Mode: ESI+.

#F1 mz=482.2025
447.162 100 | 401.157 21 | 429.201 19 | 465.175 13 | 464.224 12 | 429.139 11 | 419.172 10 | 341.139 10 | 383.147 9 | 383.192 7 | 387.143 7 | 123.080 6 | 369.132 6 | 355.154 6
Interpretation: The ion is C23H32NO10+. A better scan would help confirm this. It comes off at 5.5 min.

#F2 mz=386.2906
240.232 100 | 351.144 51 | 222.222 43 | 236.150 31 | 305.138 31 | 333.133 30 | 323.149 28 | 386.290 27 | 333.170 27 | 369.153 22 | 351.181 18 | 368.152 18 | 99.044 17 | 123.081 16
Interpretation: Tentative composition C21H40NO5+. This spectrum alone may not be enough to confirm it. It comes off at 5.5 min.
Peaks: m/z 386.290 C21H40NO5+ precursor; m/z 240.232 C15H30NO+; m/z 236.150 C10H22NO5+; m/z 222.222 C15H28N+; m/z 123.081 C8H11O+; m/z 99.044 C5H7O2+

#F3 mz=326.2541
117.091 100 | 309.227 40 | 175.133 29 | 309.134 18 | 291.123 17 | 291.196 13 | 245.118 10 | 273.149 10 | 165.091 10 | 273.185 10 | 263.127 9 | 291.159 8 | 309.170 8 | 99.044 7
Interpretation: C15H36NO6+; most likely C15H32O6 as [M+NH4]+. No structure assigned. Class: Organooxygen compounds. A better scan would help confirm this. It comes off at 5.5 min.
Peaks: m/z 309.227 C15H33O6+ (NH3 lost); m/z 175.133 C9H19O3+; m/z 165.091 C10H13O2+; m/z 117.091 C6H13O2+; m/z 99.044 C5H7O2+

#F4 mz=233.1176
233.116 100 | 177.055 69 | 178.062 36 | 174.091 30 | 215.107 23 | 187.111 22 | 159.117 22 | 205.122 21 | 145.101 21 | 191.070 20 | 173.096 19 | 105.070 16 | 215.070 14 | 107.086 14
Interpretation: Precursor loses H2O to 215.107, CH2O2 to 187.111, C4H8 to 177.055, C2H2O3 to 159.117. Fragments with one fitting formula: 159.117 C12H15+, 145.101 C11H13+, 107.086 C8H11+, 105.070 C8H9+. It comes off at 5.5 min.

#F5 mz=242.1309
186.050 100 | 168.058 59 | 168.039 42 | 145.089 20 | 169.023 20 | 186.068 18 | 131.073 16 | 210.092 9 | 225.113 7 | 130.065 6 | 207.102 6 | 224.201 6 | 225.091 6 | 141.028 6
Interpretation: The ion is C13H21ClNO+. A better scan would help confirm this. Much of the strong signal is not assigned to this ion. It comes off at 5.5 min.

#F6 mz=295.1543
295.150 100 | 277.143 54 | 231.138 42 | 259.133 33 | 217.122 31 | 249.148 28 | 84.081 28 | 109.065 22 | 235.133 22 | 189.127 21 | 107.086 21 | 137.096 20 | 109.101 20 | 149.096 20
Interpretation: Precursor loses H2O to 277.143, 2 H2O to 259.133, CH2O2 to 249.148, CH2O2 + H2O to 231.138. Fragments with one fitting formula: 149.096 C10H13O+, 137.096 C9H13O+, 109.101 C8H13+, 109.065 C7H9O+, 107.086 C8H11+, 84.081 C5H10N+. Often a marker: 84.081 (lysine or pipecolate immonium); isomers are possible. It comes off at 5.6 min.

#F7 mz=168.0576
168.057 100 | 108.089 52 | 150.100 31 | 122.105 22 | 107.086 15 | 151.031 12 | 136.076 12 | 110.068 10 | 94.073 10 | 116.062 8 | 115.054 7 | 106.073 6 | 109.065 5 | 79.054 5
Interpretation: The ion is C9H11ClN+. Possibly formed in the source. It comes off at 5.6 min.

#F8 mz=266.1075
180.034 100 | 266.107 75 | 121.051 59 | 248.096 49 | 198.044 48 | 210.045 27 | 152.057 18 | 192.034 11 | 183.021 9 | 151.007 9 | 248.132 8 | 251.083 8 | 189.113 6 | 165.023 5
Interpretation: C11H16N5OS+; most likely C11H15N5OS as [M+H]+. No structure assigned. It comes off at 5.6 min.
Possible structures for C11H15N5OS [M+H]+ (probability): 12% CC(C)=CCNc1nc(S(C)=O)nc2nc[nH]c12 (in silico); 88% not listed
Peaks: m/z 266.107 C11H16N5OS+ precursor; m/z 248.096 C11H14N5S+ (H2O lost); m/z 210.045 C7H8N5OS+ (C4H8 lost); m/z 198.044 C6H8N5OS+ (C5H8 lost); m/z 192.034 C7H6N5S+ (C4H10O lost); m/z 189.113 C10H13N4+ (CH3NOS lost); m/z 180.034 C6H6N5S+ (C5H10O lost); m/z 165.023 C6H5N4S+; m/z 152.057 C5H6N5O+; m/z 151.007 C5H3N4S+; m/z 121.051 C5H5N4+

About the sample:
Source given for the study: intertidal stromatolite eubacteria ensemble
Instrument: Q Exactive
Study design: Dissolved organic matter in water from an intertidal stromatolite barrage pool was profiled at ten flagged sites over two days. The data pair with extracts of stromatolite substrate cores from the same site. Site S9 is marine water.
Run details: extract: methanol (100%); method: C18 reverse phase, positive ESI, Q Exactive; site: S8; setting: stromatolite barrage pool; material: pool water (dissolved organic matter)
Dataset: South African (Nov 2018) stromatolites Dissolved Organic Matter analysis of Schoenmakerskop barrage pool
